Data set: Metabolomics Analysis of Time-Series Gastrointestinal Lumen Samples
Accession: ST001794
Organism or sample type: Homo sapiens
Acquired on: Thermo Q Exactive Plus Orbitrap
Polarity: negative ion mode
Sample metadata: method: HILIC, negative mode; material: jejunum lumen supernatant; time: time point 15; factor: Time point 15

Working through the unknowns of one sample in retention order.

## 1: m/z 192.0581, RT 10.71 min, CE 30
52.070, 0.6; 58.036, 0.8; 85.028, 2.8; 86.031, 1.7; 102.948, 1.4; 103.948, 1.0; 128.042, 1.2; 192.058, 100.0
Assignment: Tentative composition C7H11O6-. What was isolated is the M+1 isotope of that ion.

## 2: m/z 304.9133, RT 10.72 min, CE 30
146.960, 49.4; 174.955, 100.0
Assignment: Likely inorganic or metal-containing ion.

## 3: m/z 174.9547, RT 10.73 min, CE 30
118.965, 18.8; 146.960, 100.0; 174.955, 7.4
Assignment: Likely calcium adduct ion: CaC3H3O6-. A better scan would help confirm this.

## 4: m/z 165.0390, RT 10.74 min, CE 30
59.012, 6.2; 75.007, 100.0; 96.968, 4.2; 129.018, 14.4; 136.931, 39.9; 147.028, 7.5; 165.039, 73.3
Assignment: [M-H]- of C5H10O6, probably Xylonic acid, O=C(O)C(O)C(O)C(O)CO. Class: Organooxygen compounds.
Assigned peaks: 59.012: C2H3O2- acetate or sugar cross-ring ion; 75.007: C2H3O3-; 129.018: C5H5O4-; 147.028: C5H7O5-; 165.039: precursor
Ranked candidates for C5H10O6 [M-H]-: Xylonic acid, O=C(O)C(O)C(O)C(O)CO 79%; none of these 21%

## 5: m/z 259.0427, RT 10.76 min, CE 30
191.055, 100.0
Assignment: [M-H+HCOONa]- of C7H12O6, probably Quinic acid, O=C(O)C1(O)CC(O)C(O)C(O)C1. Class: Organooxygen compounds. Another ion of the same compound would help confirm this.
Assigned peaks: 191.055: C7H11O6- quinate

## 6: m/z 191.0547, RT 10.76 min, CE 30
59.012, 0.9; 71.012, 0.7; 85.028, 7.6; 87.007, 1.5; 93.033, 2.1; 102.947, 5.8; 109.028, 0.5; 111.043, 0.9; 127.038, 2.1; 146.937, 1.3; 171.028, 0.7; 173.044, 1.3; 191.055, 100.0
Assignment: [M-H]- of C7H12O6, probably Quinic acid, O=C(O)C1(O)CC(O)C(O)C(O)C1. Class: Organooxygen compounds.
Assigned peaks: 59.012: C2H3O2- acetate or sugar cross-ring ion; 71.012: C3H3O2-; 85.028: C4H5O2-; 87.007: C3H3O3-; 93.033: C6H5O-; 109.028: C6H5O2-; 111.043: C6H7O2-; 127.038: C6H7O3-; 173.044: C7H9O5-; 191.055: precursor
Ranked candidates for C7H12O6 [M-H]-: Quinic acid, O=C(O)C1(O)CC(O)C(O)C(O)C1 88%; none of these 12%

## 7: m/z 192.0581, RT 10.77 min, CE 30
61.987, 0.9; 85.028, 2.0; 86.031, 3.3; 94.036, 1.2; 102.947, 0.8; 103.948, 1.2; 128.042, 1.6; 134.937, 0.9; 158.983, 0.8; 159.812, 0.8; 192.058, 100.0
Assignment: Tentative composition C7H11O6-. What was isolated is the M+1 isotope of that ion.

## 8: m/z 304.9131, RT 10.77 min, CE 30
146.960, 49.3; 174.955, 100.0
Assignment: Likely inorganic or metal-containing ion. A better scan would help confirm this.

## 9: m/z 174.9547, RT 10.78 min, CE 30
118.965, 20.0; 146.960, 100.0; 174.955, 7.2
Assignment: Likely calcium adduct ion: CaC3H3O6-. A better scan would help confirm this.

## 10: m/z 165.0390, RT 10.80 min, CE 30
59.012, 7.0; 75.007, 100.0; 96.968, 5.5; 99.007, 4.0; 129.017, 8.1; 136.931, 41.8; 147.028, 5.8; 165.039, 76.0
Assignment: [M-H]- of C5H10O6, probably Xylonic acid, O=C(O)C(O)C(O)C(O)CO. Class: Organooxygen compounds.
Assigned peaks: 75.007: C2H3O3-; 99.007: C4H3O3-; 129.017: C5H5O4-; 147.028: C5H7O5-; 165.039: precursor
Ranked candidates for C5H10O6 [M-H]-: Xylonic acid, O=C(O)C(O)C(O)C(O)CO 80%; none of these 20%

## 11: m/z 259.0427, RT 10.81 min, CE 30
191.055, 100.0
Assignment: [M-H+HCOONa]- of C7H12O6, probably Quinic acid, O=C(O)C1(O)CC(O)C(O)C(O)C1. Class: Organooxygen compounds. Another ion of the same compound would help confirm this.
Assigned peaks: 191.055: C7H11O6- quinate

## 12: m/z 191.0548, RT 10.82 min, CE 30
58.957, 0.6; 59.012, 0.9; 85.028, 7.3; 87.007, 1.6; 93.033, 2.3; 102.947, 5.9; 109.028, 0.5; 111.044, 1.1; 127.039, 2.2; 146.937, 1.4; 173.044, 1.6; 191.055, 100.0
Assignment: [M-H]- of C7H12O6, probably Quinic acid, O=C(O)C1(O)CC(O)C(O)C(O)C1. Class: Organooxygen compounds.
Assigned peaks: 59.012: C2H3O2- acetate or sugar cross-ring ion; 85.028: C4H5O2-; 87.007: C3H3O3-; 93.033: C6H5O-; 109.028: C6H5O2-; 111.044: C6H7O2-; 127.039: C6H7O3-; 173.044: C7H9O5-; 191.055: precursor
Ranked candidates for C7H12O6 [M-H]-: Quinic acid, O=C(O)C1(O)CC(O)C(O)C(O)C1 89%; none of these 11%

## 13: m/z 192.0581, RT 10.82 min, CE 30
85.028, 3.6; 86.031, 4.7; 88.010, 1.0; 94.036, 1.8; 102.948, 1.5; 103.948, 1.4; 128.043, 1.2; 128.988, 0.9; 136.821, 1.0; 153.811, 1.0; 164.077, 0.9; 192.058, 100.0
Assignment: Tentative composition C7H11O6-. What was isolated is the M+1 isotope of that ion.

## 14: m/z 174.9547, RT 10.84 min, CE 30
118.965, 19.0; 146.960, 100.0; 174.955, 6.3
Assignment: Likely calcium adduct ion: CaC3H3O6-.

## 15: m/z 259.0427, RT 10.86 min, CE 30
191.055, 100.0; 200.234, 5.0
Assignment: [M-H+HCOONa]- of C7H12O6, probably Quinic acid, O=C(O)C1(O)CC(O)C(O)C(O)C1. Another ion of the same compound would help confirm this.
Assigned peaks: 191.055: C7H11O6- quinate

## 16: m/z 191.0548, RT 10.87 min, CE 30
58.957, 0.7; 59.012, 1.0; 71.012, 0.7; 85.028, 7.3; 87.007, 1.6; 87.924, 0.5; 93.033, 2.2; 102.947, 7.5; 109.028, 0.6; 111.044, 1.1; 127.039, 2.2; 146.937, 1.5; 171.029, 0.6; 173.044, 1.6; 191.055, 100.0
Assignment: Composition C7H11O6-; not identified further. Class: Organooxygen compounds.
Assigned peaks: 59.012: C2H3O2-; 85.028: C4H5O2-; 87.007: C3H3O3-; 93.033: C6H5O-; 109.028: C6H5O2-; 111.044: C6H7O2-; 127.039: C6H7O3-; 173.044: C7H9O5-; 191.055: precursor

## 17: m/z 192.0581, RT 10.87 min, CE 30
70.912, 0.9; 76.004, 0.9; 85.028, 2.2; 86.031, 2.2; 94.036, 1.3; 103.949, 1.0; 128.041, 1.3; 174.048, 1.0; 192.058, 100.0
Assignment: Tentative composition C7H11O6-. What was isolated is the M+1 isotope of that ion.

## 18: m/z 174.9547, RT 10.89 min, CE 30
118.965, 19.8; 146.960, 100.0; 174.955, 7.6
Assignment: Likely calcium adduct ion: CaC3H3O6-.

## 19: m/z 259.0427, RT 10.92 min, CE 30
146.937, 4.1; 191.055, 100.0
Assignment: [M-H+HCOONa]- of C7H12O6, probably Quinic acid, O=C(O)C1(O)CC(O)C(O)C(O)C1. Class: Organooxygen compounds. Another ion of the same compound would help confirm this.
Assigned peaks: 191.055: C7H11O6- quinate

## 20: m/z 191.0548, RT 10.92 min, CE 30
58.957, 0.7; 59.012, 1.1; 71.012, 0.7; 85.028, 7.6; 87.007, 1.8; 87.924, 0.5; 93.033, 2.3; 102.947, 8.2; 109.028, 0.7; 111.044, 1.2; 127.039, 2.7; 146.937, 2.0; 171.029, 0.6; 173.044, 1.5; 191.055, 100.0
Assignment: Composition C7H11O6-; not identified further. Class: Organooxygen compounds.
Assigned peaks: 71.012: C3H3O2-; 85.028: C4H5O2-; 87.007: C3H3O3-; 93.033: C6H5O-; 109.028: C6H5O2-; 111.044: C6H7O2-; 127.039: C6H7O3-; 173.044: C7H9O5-; 191.055: precursor

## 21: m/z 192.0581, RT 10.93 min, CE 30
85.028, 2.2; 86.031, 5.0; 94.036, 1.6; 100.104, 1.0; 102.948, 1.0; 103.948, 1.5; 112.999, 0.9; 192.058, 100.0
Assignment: Tentative composition C7H11O6-. What was isolated is the M+1 isotope of that ion.

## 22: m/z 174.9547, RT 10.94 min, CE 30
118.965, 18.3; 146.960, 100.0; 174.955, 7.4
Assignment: Likely calcium adduct ion: CaC3H3O6-.

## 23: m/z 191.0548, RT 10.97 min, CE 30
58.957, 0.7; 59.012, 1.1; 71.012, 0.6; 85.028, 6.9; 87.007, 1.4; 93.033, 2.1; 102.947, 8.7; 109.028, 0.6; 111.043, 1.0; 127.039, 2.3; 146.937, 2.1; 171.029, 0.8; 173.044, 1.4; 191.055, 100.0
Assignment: Composition C7H11O6-; not identified further.
Assigned peaks: 59.012: C2H3O2-; 71.012: C3H3O2-; 85.028: C4H5O2-; 87.007: C3H3O3-; 93.033: C6H5O-; 109.028: C6H5O2-; 111.043: C6H7O2-; 127.039: C6H7O3-; 173.044: C7H9O5-; 191.055: precursor

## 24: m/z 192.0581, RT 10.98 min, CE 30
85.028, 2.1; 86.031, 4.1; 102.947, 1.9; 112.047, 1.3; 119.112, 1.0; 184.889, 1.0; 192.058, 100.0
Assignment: Tentative composition C7H11O6-. What was isolated is the M+1 isotope of that ion.

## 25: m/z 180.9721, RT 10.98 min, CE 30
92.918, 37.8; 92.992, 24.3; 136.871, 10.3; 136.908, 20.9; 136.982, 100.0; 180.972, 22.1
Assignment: Likely inorganic or metal-containing ion.
